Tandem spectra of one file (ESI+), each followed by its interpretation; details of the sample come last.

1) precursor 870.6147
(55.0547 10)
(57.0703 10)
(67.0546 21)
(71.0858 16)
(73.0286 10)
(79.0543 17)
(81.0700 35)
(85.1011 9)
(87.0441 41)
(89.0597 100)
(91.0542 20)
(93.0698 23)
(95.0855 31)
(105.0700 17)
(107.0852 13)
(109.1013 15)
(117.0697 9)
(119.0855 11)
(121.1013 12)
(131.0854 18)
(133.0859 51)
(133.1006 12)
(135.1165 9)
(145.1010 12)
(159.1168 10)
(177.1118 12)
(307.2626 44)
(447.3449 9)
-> Tentative composition C44H88NO15+. It comes off at 7.5 min.
Structure candidates for C44H84O15 [M+NH4]+, most likely first: CCCCCC=CCC=CCCCCCCCC(=O)OCCOCCOCCOCCOCCOCCOCCOCCOCCOCCOCCOCCOCCO (in silico) (14%); something else (86%)
Fragment ions: 55.0547 C4H7+; 57.0703 C4H9+; 67.0546 C5H7+; 71.0858 C5H11+; 73.0286 C3H5O2+; 79.0543 C6H7+; 81.0700 C6H9+; 85.1011 C6H13+; 87.0441 C4H7O2+; 89.0597 C4H9O2+; 91.0542 C7H7+; 93.0698 C7H9+; 95.0855 C7H11+; 105.0700 C8H9+; 107.0852 C8H11+; 109.1013 C8H13+; 117.0697 C9H9+; 119.0855 C9H11+; 121.1013 C9H13+; 131.0854 C10H11+; 135.1165 C10H15+; 145.1010 C11H13+; 159.1168 C12H15+; 177.1118 C8H17O4+; 307.2626 C20H35O2+; 447.3449 C28H47O4+

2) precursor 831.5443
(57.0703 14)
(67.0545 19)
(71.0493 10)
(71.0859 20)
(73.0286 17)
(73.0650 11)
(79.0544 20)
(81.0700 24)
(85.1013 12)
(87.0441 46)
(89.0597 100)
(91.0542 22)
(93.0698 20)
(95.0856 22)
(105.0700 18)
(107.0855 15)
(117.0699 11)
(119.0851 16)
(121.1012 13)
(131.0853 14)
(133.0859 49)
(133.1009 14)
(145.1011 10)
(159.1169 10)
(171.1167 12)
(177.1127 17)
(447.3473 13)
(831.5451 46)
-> Tentative composition C42H80NaO14+. This ion alone may not settle the call. It comes off at 7.5 min.
Fragment ions: 57.0703 C4H9+; 67.0545 C5H7+; 71.0493 C4H7O+; 71.0859 C5H11+; 73.0286 C3H5O2+; 73.0650 C4H9O+; 79.0544 C6H7+; 81.0700 C6H9+; 85.1013 C6H13+; 87.0441 C4H7O2+; 89.0597 C4H9O2+; 91.0542 C7H7+; 93.0698 C7H9+; 95.0856 C7H11+; 105.0700 C8H9+; 107.0855 C8H11+; 117.0699 C9H9+; 119.0851 C9H11+; 121.1012 C9H13+; 131.0853 C10H11+; 145.1011 C11H13+; 159.1169 C12H15+; 171.1167 C13H15+; 177.1127 C8H17O4+; 447.3473 C28H47O4+; 831.5451 C42H80NaO14+ precursor

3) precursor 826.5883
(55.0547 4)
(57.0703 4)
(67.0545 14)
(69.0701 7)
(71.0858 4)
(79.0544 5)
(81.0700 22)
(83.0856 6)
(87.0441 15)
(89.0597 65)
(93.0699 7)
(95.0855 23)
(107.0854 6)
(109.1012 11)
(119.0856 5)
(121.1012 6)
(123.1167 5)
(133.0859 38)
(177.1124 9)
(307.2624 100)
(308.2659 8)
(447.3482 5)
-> C42H84NO14+; most likely C42H80O14 as [M+NH4]+. No structure assigned. This scan alone may not settle the call. It comes off at 7.5 min.
Structure candidates for C42H80O14 [M+NH4]+, most likely first: CCCCCC=CCC=CCCCCCCCC(=O)OCCOCCOCCOCCOCCOCCOCCOCCOCCOCCOCCOCCO (in silico) (13%); something else (87%)
Fragment ions: 55.0547 C4H7+; 57.0703 C4H9+; 67.0545 C5H7+; 69.0701 C5H9+; 71.0858 C5H11+; 79.0544 C6H7+; 81.0700 C6H9+; 83.0856 C6H11+; 87.0441 C4H7O2+; 89.0597 C4H9O2+; 93.0699 C7H9+; 95.0855 C7H11+; 107.0854 C8H11+; 109.1012 C8H13+; 119.0856 C9H11+; 121.1012 C9H13+; 123.1167 C9H15+; 177.1124 C8H17O4+; 307.2624 C20H35O2+; 447.3482 C28H47O4+

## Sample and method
Organism: Homo sapiens
MS platform: Q Exactive
Study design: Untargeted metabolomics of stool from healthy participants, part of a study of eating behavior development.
Run details: material: stool; extract: ethanol-water (9:1); clinical group: healthy; method: C18 RP-UHPLC, Q Exactive, positive mode
Project: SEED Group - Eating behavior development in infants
